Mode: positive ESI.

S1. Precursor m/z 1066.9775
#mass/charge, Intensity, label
317.282, 1, C22H37O+
627.536, 1, C41H71O4+
655.566, 10, C43H75O4+
681.581, 1, C45H77O4+
689.641, 5, C45H85O4+
715.660, 12, C47H87O4+
717.675, 1, C47H89O4+
743.690, 6, C49H91O4+
767.691, 8, C51H91O4+
793.710, 1, C53H93O4+
1008.895, 1, C65H118NO6+ loss of C4H10
1031.931, 2, C69H123O5+ loss of H2O + NH3
1049.947, 11, C69H125O6+ loss of NH3
1066.975, 100, C69H128NO6+ precursor
Annotation: C69H128NO6+; most likely C69H124O6 as [M+NH4]+. No structure assigned. (p = 0.74). RT = 11.7 min

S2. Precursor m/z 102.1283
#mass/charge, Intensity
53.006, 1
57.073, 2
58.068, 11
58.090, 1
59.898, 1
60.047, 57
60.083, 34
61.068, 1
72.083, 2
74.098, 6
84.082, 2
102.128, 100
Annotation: Ion formula probably C6H16N+. Possibly formed in the source. Some main peaks are unassigned, so the spectrum may be mixed. RT = 11.7 min

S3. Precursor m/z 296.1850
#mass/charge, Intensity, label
121.028, 3, 
149.023, 100, C8H5O3+
205.086, 20, 
279.160, 21, C16H23O4+ loss of NH3
Annotation: Likely Dibutyl phthalate, CCCCOC(=O)c1ccccc1C(=O)OCCCC or a close isomer (C16H22O4, [M+NH4]+). Likely class: Benzene and substituted derivatives. (p = 0.90). RT = 11.8 min.
Chance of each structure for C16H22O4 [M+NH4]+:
- Dibutyl phthalate, CCCCOC(=O)c1ccccc1C(=O)OCCCC (0.45)
- Diisobutyl phthalate, CC(C)COC(=O)c1ccccc1C(=O)OCC(C)C (0.03)
- other (0.52)

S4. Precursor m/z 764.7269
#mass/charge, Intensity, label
102.127, 11, 
147.117, 3, 
161.132, 3, 
175.148, 3, 
243.208, 2, 
299.275, 2, 
301.288, 3, 
369.350, 100, C27H45+
381.352, 15, C28H45+
383.369, 26, C28H47+
579.534, 6, 
623.506, 8, 
747.705, 6, C52H91O2+ loss of NH3
764.733, 55, C52H94NO2+ precursor
Annotation: Likely SE 28:1/24:2, CCCCCC=CCC=CCCCCCCCCCCCCCC(=O)OC1CCC2(C)C(=CCC3C2CCC2(C)C(C(C)CCC(C)C(C)C)CCC32)C1 or a close isomer (C52H90O2, [M+NH4]+). (p = 0.81). RT = 11.8 min.
Chance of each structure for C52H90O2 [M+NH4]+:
- SE 28:1/24:2, CCCCCC=CCC=CCCCCCCCCCCCCCC(=O)OC1CCC2(C)C(=CCC3C2CCC2(C)C(C(C)CCC(C)C(C)C)CCC32)C1 (0.36)
- other (0.64)

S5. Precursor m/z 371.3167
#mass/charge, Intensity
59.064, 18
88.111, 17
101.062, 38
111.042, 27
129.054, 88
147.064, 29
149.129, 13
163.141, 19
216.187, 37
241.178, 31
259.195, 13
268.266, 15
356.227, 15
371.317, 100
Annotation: Composition C22H43O4+; not identified further. RT = 11.9 min

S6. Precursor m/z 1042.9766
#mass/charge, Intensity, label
603.534, 13, C39H71O4+
629.549, 8, C41H73O4+
631.564, 8, C41H75O4+
657.579, 5, C43H77O4+
659.595, 2, C43H79O4+
687.629, 1, 
689.644, 7, C45H85O4+
715.661, 7, C47H87O4+
717.673, 12, C47H89O4+
743.690, 33, C49H91O4+
769.704, 2, C51H93O4+
771.724, 2, C51H95O4+
1025.947, 5, C67H125O6+ loss of NH3
1042.971, 100, C67H128NO6+ precursor
Annotation: Ion formula probably C67H128NO6+. RT = 11.9 min

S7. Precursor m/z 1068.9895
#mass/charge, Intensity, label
629.540, 5, C40H71NO4+•
657.580, 11, C43H77O4+
659.595, 1, C43H79O4+
685.611, 2, C45H81O4+
687.628, 2, C45H83O4+
689.639, 2, C45H85O4+
713.643, 1, C47H85O4+
715.659, 11, C47H87O4+
741.674, 2, C49H89O4+
743.688, 7, C49H91O4+
769.704, 12, C51H93O4+
795.724, 1, C53H95O4+
1051.957, 6, C69H127O6+ loss of NH3
1068.988, 100, C69H130NO6+ precursor
Annotation: Ion formula probably C69H130NO6+. (p = 0.90). RT = 11.9 min

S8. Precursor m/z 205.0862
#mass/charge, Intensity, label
65.040, 3, 
93.034, 3, 
119.980, 2, 
121.028, 6, C7H5O2+ loss of C5H8O
122.943, 7, 
127.954, 2, 
128.952, 2, 
146.060, 2, 
149.023, 100, C8H5O3+ loss of C4H8
162.132, 2, 
163.970, 10, 
170.964, 2, 
186.991, 2, 
205.083, 6, 
Annotation: Likely Monobutyl phthalate, CCCCOC(=O)c1ccccc1C(=O)O or a close isomer (C12H14O4, [M+H-H2O]+). (p = 0.83). RT = 11.9 min.
Chance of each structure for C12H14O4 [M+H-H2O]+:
- Monobutyl phthalate, CCCCOC(=O)c1ccccc1C(=O)O (0.40)
- other (0.60)

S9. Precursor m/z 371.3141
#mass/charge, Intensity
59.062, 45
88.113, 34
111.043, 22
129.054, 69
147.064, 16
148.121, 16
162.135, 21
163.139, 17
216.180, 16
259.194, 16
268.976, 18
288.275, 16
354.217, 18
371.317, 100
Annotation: Ion formula probably C22H43O4+. This scan alone may not settle the call. RT = 12.3 min

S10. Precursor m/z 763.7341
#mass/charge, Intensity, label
184.072, 1, 
243.211, 1, 
259.240, 1, 
287.272, 1, C21H35+
301.289, 1, 
369.351, 27, C27H45+
377.377, 1, C26H49O+
395.388, 3, C26H51O2+
475.451, 6, C32H59O2+
487.451, 1, C33H59O2+
597.563, 1, 
623.571, 1, 
637.589, 1, 
763.732, 100, C53H95O2+ precursor
Annotation: Probably CE 26:1, C53H94O2, as [M+H]+. (p = 0.83). RT = 12.4 min

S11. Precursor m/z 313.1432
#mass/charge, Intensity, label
65.039, 2, 
88.114, 2, 
91.054, 73, C7H7+
105.028, 2, 
149.022, 100, C8H5O3+
170.115, 2, 
205.087, 33, C12H13O3+
239.071, 5, C15H11O3+ loss of C4H10O
253.135, 2, 
253.216, 3, 
269.021, 2, 
271.940, 4, 
281.246, 4, 
313.143, 56, C19H21O4+ precursor
Annotation: Likely Benzyl butyl phthalate, CCCCOC(=O)c1ccccc1C(=O)OCc1ccccc1 or a close isomer (C19H20O4, [M+H]+). Likely class: Benzene and substituted derivatives. (p = 0.80). RT = 12.4 min.
Chance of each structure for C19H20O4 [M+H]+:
- Benzyl butyl phthalate, CCCCOC(=O)c1ccccc1C(=O)OCc1ccccc1 (0.44)
- other (0.56)

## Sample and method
Species: Homo sapiens
Treatment: BSA-oleate
Medium: delipidated serum DMEM
Genotype: PPP1R3B knockdown (shRNA)
Strain: HuH-7_Lok
Dose: 200 µM oleate for 24 h
Material: HuH-7_Lok liver cell line cells
Title: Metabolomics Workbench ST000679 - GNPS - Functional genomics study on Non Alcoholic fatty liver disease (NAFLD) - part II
